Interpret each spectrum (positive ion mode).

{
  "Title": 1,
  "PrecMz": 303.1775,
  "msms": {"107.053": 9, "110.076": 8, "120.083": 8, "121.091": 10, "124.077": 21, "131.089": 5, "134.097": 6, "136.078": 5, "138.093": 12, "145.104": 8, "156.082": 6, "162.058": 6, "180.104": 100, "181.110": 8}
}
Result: Fragments with one fitting formula: 138.093 C8H12NO+. Elutes at 3.9 min.

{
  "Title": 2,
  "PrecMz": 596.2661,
  "msms": {"126.025": 16, "199.151": [6, "C15H19+"], "208.067": [13, "C7H14NO4S+"], "209.135": 6, "213.166": 6, "227.146": 13, "319.244": [15, "C24H31+"], "337.255": [47, "C24H33O+"], "338.258": 12, "462.269": 100, "463.272": 31, "464.270": 7, "478.263": 6, "480.279": 8}
}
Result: Tentatively 3-Sulfocholyltaurine, CC(CCC(=O)NCCS(=O)(=O)O)C1CCC2C3C(O)CC4CC(OS(=O)(=O)O)CCC4(C)C3CC(O)C12C or a related isomer (C26H45NO10S2, [M+H]+). Likely class: Steroids and steroid derivatives. Elutes at 4.2 min.
Chance of each structure for C26H45NO10S2 [M+H]+: 0.40 3-Sulfocholyltaurine, CC(CCC(=O)NCCS(=O)(=O)O)C1CCC2C3C(O)CC4CC(OS(=O)(=O)O)CCC4(C)C3CC(O)C12C | 0.13 CC(CCC(=O)NCCS(=O)(=O)O)C1CCC2C3C(OS(=O)(=O)O)CC4CC(O)CCC4(C)C3CC(O)C12C | 0.06 CC(CCC(=O)NCCS(=O)(=O)O)C1CCC2C3C(OS(=O)(=O)O)C(O)C4CC(O)CCC4(C)C3CCC12C | 0.41 not listed

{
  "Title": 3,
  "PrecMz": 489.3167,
  "msms": {"86.101": 32, "116.075": 22, "120.085": 56, "121.087": 4, "199.183": 3, "229.157": [21, "C11H21N2O3+"], "230.162": 5, "233.167": 100, "234.171": 21, "261.162": [47, "C15H21N2O2+"], "262.165": 9, "345.148": 3, "349.140": 4, "350.151": 3}
}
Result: Ion formula probably C31H41N2O3+. The call may need more than this one scan. Elutes at 4.2 min.

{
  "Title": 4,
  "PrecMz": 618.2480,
  "msms": {"148.007": [77, "C4H6NO3S+"], "337.254": 15, "395.258": 56, "396.258": 14, "462.269": 30, "484.250": 77, "485.253": 25, "502.261": 84, "503.263": 29, "520.271": 100, "521.274": 31, "522.253": 15, "536.236": 25, "538.277": 21}
}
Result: Ion formula probably C26H46NNaO10PS+. Elutes at 4.2 min.
Chance of each structure for C26H46NO10PS [M+Na]+: 0.15 CC(CCC(=O)NCCS(=O)(=O)O)C1CCC2C3C(O)CC4CC(OP(=O)(O)O)CCC4(C)C3CC(O)C12C | 0.85 not listed

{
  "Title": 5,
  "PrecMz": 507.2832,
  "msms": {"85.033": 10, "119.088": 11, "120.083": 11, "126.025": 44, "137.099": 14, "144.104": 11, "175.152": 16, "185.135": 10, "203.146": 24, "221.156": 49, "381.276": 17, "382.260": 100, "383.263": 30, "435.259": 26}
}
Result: Fragments with one fitting formula: 144.104 C7H14NO2+. Elutes at 4.3 min.

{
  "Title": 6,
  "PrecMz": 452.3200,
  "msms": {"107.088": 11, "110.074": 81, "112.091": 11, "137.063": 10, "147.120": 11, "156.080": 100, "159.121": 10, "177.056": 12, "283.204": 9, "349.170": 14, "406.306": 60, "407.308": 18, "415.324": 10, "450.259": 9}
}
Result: No annotation. Elutes at 4.7 min.

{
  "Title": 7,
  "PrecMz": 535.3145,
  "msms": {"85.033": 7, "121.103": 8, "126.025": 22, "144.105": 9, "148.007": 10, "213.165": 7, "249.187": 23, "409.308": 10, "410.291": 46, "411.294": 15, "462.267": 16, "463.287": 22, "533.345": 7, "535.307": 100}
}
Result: Fragments with one fitting formula: 121.103 C9H13+. Elutes at 4.7 min.

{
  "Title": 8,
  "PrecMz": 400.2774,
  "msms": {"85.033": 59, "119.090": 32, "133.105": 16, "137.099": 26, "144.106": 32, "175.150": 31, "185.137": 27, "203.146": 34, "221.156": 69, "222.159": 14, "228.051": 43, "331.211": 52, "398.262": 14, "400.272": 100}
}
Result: Unassigned. Elutes at 4.8 min.

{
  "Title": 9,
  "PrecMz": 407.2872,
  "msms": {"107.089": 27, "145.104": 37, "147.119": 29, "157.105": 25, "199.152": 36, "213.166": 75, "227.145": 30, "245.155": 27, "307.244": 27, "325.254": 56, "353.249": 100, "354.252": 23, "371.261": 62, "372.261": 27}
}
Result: Unknown. Elutes at 4.8 min.

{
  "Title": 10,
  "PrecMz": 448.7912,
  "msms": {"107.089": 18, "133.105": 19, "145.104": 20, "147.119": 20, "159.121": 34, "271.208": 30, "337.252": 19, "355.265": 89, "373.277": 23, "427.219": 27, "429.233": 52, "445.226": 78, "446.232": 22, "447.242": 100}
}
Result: Unknown. Elutes at 5.2 min.

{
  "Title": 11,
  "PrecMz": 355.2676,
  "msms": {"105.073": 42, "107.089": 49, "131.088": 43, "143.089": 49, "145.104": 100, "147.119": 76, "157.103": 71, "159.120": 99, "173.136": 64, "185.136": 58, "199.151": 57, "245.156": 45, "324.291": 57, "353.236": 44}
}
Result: Ion formula C24H35O2+; adduct and structure open. A better scan would help confirm this. Some main peaks are unassigned, so the spectrum may be mixed. Elutes at 5.2 min.

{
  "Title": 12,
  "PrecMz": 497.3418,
  "msms": {"107.088": 11, "131.074": 54, "149.100": [100, "C7H17OS+"], "175.115": [14, "C9H19OS+"], "189.130": [43, "C10H21OS+"], "203.145": [15, "C14H19O+"], "333.152": 41, "334.158": 15, "335.152": 35, "335.192": 12, "337.150": 10, "351.164": 29, "353.212": 11, "383.293": [13, "C21H39N2O4+"]}
}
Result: Ion formula probably C27H49N2O4S+. Another ion of the same compound would help confirm this. Elutes at 5.3 min.

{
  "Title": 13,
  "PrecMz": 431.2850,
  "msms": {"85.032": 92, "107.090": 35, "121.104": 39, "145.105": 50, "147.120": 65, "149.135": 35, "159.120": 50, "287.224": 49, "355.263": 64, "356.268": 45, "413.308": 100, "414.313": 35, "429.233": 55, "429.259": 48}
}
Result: Fragments with one fitting formula: 149.135 C11H17+. Elutes at 5.5 min.

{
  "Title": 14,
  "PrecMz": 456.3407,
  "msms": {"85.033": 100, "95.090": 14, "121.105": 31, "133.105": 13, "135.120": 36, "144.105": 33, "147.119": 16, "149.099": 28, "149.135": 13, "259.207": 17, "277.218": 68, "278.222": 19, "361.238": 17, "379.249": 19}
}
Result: Unassigned. Elutes at 5.7 min.

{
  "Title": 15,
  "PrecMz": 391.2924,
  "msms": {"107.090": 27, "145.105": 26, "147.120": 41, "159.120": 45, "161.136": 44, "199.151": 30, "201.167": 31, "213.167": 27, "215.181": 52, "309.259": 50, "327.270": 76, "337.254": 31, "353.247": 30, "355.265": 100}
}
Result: Unassigned. Elutes at 5.7 min.

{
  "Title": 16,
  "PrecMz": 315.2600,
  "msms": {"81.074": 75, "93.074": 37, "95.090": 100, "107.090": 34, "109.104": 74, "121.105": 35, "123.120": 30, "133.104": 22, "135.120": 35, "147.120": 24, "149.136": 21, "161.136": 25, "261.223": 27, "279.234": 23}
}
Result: No confident match or formula. Elutes at 5.8 min.

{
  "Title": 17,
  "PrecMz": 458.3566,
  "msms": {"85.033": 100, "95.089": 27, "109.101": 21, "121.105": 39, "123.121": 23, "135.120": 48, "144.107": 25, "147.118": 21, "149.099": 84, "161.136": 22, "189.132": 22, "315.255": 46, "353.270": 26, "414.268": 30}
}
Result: Fragments with one fitting formula: 147.118 C11H15+. Elutes at 6.0 min.

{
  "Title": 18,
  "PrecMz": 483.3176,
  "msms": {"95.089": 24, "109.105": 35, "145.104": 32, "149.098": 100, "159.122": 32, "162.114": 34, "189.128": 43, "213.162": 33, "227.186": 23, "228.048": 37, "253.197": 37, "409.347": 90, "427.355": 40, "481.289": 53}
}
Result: Unassigned. Elutes at 6.0 min.

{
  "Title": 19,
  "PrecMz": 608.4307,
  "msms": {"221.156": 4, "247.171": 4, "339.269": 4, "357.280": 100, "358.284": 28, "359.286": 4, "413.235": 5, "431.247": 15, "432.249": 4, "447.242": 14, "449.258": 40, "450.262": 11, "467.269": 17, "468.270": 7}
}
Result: Candidate ion formulas, none certain: C33H58N3O7+ 0.17. Elutes at 6.2 min.

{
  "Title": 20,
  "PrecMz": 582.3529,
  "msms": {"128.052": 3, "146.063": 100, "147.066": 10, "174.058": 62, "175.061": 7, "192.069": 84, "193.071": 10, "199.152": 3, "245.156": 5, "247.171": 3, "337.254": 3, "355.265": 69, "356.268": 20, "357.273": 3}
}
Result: Ion formula probably C30H50N3O6S+. What was isolated is the M+2 isotope of that ion. Elutes at 6.3 min.

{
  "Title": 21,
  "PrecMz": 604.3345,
  "msms": {"146.062": [5, "C9H8NO+"], "193.070": 2, "214.051": 100, "215.053": 8, "355.261": [4, "C22H36NaO2+"], "356.269": 4, "357.275": [6, "C22H38NaO2+"], "413.219": 2, "413.267": [38, "C24H38NaO4+"], "414.269": 10, "431.284": [5, "C26H39O5+"], "602.356": 3, "602.401": 2}
}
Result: Ion formula probably C34H47NNaO7+. Elutes at 6.4 min.
Chance of each structure for C34H47NO7 [M+Na]+: 0.23 CC(CCC(=O)O)C1CCC2C3C(O)CC4CC(OC(=O)CC5C(=O)Nc6ccccc65)CCC4(C)C3CC(O)C12C (in silico) | 0.77 not listed

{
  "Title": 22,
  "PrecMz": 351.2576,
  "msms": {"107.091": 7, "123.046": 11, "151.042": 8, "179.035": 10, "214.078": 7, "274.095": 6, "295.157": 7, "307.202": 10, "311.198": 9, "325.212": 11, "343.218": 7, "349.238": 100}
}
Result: Candidate ion formulas, none certain: C21H35O4+ 0.14. Elutes at 6.6 min.

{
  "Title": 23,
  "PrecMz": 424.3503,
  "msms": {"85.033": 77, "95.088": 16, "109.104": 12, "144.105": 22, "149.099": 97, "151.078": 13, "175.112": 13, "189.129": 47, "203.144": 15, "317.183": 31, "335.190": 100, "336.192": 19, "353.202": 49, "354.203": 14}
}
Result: Not annotated. Elutes at 6.7 min.

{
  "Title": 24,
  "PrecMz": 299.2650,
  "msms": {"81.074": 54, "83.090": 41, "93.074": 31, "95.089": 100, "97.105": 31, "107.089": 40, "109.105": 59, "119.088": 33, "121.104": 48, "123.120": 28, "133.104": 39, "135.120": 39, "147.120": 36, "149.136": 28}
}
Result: No annotation. Elutes at 6.8 min.

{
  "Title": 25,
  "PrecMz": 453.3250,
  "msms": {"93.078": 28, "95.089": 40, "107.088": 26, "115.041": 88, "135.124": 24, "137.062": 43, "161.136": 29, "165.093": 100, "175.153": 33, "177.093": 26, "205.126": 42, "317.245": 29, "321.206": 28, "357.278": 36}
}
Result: Ion formula probably C24H46NaO6+. A better scan would help confirm this. Elutes at 7.0 min.

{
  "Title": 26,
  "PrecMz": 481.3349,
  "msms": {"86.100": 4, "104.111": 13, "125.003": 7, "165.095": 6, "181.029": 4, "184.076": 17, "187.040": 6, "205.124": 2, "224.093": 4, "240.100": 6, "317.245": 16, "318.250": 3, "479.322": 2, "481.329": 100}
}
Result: Unknown. Elutes at 7.0 min.

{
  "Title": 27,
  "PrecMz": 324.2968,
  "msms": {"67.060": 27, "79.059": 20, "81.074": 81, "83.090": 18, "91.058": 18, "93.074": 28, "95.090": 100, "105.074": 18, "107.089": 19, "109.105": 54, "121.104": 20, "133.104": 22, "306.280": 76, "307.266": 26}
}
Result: No confident match or formula. Elutes at 7.3 min.

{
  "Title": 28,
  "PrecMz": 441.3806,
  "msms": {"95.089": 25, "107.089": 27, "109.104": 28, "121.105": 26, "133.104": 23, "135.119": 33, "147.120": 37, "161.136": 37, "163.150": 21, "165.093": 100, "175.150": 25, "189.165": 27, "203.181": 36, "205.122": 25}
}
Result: Fragments with one fitting formula: 163.150 C12H19+, 135.119 C10H15+. Elutes at 7.7 min.

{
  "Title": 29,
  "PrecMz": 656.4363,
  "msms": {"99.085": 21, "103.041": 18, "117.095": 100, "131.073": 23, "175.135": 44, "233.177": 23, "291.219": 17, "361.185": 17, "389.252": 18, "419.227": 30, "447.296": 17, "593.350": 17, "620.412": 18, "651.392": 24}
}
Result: Losses from the precursor: 2 H2O to 620.412. Elutes at 8.0 min.

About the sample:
Source: Mus musculus
Instrument: impact
Infection phase: post
Time: day 64 post-infection
Material: feces
Extract: 50% methanol
Health: Chagas disease (infected)
Method: LC-MS C18 positive ESI, maXis Impact
Latitude and longitude as deposited: 32.84 N, 117.26 W
Treatment: Trypanosoma cruzi infection (CL+Luc)
Repository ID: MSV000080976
